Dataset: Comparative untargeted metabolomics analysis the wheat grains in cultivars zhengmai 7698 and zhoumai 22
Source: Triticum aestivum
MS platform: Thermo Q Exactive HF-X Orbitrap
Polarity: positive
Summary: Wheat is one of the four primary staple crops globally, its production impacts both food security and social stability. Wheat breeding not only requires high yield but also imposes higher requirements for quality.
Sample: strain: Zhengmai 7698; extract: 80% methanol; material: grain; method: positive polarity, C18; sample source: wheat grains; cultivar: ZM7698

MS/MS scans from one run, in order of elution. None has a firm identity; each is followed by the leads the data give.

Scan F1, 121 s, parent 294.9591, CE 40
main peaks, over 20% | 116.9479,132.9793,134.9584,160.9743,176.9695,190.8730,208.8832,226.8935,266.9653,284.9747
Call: Reads as inorganic or metal-containing ion. The spectrum may be mixed.

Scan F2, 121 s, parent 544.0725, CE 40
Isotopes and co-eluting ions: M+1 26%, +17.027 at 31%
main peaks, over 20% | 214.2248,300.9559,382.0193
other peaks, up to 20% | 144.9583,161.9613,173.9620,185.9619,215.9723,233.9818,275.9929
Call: Reads as inorganic or metal-containing ion.

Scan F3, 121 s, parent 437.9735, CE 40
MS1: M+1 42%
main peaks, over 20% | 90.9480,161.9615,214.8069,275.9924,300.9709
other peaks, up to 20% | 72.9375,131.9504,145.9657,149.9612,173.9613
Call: Reads as inorganic or metal-containing ion.

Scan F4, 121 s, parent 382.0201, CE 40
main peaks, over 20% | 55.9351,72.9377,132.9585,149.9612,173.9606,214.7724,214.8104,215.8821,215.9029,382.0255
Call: Reads as inorganic or metal-containing ion. The spectrum may be mixed.

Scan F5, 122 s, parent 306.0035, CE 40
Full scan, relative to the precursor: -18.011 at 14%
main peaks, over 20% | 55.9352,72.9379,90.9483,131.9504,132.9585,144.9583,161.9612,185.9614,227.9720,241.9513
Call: Reads as inorganic or metal-containing ion.

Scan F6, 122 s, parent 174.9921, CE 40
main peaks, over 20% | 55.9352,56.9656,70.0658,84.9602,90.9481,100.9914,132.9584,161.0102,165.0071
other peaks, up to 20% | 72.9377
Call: No confident formula. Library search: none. The spectrum may be mixed.

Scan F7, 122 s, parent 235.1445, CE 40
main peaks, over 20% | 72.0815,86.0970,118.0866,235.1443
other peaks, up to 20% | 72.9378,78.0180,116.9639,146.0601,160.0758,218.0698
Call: Ion formula probably C13H19N2O2+. This spectrum alone may not be enough to confirm it. The spectrum may be mixed.
Peaks:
- m/z 72.0815 C4H10N+ (loss of C9H9NO2)
- m/z 86.0970 C5H12N+ (loss of C8H7NO2)
- m/z 118.0866 C5H12NO2+ (loss of C8H7N)
- m/z 146.0601 C9H8NO+ (loss of C4H11NO)
- m/z 160.0758 C10H10NO+ (loss of C3H9NO)
- m/z 235.1443 C13H19N2O2+ (precursor)
Candidates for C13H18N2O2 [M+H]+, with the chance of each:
- 24% CC(O)CNCCc1c[nH]c2ccc(O)cc12
- 76% none of these

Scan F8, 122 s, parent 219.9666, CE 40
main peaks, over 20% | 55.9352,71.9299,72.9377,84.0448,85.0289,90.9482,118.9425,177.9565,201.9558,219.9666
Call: Reads as inorganic or metal-containing ion. The spectrum may be mixed.

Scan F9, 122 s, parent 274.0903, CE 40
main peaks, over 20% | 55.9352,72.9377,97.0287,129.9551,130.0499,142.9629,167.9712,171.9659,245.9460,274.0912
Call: Ion formula probably C9H17NNaO7+. Another ion of the same compound would help confirm this. The spectrum may be mixed.

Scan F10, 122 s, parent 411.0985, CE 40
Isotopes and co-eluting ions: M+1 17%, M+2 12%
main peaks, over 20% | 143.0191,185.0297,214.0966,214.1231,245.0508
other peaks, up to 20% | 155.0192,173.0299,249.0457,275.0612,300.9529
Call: Losses from the precursor: C6H10O5 to 249.0457. Ranked ion formulas (unconfirmed): C19H18F3N2O3S+ 0.33. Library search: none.

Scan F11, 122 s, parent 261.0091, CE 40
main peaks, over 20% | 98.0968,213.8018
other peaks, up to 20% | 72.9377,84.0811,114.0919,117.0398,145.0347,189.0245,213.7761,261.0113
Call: No confident formula. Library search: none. The spectrum may be mixed.

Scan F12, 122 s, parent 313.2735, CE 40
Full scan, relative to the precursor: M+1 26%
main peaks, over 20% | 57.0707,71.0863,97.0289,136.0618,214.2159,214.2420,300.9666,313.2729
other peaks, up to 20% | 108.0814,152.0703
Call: Ion formula probably C19H37O3+. Much of the strong signal is not assigned to this ion.

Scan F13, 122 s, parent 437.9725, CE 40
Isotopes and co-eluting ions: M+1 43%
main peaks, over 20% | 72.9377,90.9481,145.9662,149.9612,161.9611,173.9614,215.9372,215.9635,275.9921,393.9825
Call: Reads as inorganic or metal-containing ion.

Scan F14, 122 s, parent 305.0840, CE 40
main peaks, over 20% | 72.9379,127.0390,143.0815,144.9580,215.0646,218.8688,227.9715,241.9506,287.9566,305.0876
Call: Low-mass fragments fit 143.0815 C6H11N2O2+. No confident formula. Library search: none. The spectrum may be mixed.

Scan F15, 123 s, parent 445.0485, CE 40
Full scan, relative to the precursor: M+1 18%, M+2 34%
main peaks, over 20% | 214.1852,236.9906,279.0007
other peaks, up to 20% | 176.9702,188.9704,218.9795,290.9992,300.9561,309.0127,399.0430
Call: Losses from the precursor: CH2O2 to 399.0430. No confident formula. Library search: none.

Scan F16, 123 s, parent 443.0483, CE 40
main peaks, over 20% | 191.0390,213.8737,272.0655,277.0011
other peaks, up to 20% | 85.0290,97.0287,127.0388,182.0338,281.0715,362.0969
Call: Low-mass fragments fit 97.0287 C5H5O2+, 85.0290 C4H5O2+. No confident formula. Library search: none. The spectrum may be mixed.

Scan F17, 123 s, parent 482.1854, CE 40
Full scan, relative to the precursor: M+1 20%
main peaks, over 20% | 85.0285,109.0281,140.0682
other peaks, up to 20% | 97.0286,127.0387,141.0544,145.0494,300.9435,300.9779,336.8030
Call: Ion formula probably C19H32NO13+. Another ion of the same compound would help confirm this. Much of the strong signal is not assigned to this ion.

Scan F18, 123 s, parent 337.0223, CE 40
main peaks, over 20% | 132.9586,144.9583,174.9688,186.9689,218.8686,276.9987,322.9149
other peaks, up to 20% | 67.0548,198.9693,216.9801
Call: Reads as inorganic or metal-containing ion. The spectrum may be mixed.

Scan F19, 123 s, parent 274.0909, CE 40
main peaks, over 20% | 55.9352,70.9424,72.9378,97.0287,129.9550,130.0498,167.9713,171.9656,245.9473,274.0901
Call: Low-mass fragments fit 130.0498 C5H8NO3+, 97.0287 C5H5O2+. No confident formula. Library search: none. The spectrum may be mixed.

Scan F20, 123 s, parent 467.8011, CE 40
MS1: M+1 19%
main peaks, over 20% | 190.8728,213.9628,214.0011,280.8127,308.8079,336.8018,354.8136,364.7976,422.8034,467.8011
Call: Reads as inorganic or metal-containing ion.

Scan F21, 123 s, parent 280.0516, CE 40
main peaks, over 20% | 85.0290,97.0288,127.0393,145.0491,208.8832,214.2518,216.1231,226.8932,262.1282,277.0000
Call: No confident formula. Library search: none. The spectrum may be mixed.

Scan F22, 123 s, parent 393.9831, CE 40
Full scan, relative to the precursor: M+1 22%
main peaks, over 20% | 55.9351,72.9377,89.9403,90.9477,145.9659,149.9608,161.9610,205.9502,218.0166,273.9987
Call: Reads as inorganic or metal-containing ion.

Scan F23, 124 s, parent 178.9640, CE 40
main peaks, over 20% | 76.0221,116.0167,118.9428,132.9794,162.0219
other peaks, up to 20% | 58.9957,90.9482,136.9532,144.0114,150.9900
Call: Reads as inorganic or metal-containing ion. A better scan would help confirm this. The spectrum may be mixed.

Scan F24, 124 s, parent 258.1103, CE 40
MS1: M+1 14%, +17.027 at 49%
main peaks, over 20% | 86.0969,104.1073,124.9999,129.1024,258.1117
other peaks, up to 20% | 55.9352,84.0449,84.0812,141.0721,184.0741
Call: Low-mass fragments fit 104.1073 C5H14NO+, 86.0969 C5H12N+, 84.0812 C5H10N+, 84.0449 C4H6NO+. Commonly read as 104.1073 (choline), 84.0812 (lysine or pipecolate immonium), 84.0449 (glutamate or glutamine fragment), though other structures fit. No confident formula. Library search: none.

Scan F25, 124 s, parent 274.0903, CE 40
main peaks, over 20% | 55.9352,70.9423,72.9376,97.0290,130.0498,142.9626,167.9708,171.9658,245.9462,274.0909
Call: Low-mass fragments fit 130.0498 C5H8NO3+, 97.0290 C5H5O2+. No confident formula. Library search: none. The spectrum may be mixed.

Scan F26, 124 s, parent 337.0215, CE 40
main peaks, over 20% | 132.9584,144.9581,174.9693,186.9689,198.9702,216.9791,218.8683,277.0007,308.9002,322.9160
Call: Reads as inorganic or metal-containing ion. The spectrum may be mixed.

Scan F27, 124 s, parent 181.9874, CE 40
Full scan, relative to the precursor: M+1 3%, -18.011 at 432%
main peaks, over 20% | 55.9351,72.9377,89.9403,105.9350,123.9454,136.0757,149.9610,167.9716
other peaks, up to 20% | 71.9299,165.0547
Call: Reads as inorganic or metal-containing ion.

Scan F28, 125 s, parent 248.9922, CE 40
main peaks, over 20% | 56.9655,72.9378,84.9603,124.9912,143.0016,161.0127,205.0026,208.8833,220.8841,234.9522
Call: Losses from the precursor: CO2 to 205.0026. No confident formula. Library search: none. The spectrum may be mixed.

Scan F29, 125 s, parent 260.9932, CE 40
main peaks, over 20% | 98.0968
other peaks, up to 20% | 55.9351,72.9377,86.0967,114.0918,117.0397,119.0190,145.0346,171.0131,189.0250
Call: No confident formula. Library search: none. The spectrum may be mixed.

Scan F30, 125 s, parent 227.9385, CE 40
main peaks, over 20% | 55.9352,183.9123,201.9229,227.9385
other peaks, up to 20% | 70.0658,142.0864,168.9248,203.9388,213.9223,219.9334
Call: Reads as inorganic or metal-containing ion.

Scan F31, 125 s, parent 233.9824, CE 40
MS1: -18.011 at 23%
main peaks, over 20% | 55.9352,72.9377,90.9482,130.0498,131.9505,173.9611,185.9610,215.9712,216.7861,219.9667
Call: Reads as inorganic or metal-containing ion.

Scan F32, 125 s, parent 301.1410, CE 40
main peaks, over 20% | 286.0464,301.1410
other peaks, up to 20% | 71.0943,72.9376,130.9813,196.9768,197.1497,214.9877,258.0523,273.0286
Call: Ion formula probably C16H22NaO4+. Another ion of the same compound would help confirm this. The spectrum may be mixed.

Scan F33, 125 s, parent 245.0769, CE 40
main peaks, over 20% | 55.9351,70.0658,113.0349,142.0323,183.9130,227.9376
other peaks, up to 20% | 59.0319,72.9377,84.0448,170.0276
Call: Ion formula probably C9H13N2O6+. Much of the strong signal is not assigned to this ion. The spectrum may be mixed.

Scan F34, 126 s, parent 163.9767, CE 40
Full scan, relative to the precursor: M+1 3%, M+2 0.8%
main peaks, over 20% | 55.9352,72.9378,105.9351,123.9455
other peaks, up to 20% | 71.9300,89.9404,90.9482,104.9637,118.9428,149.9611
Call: Reads as inorganic or metal-containing ion.
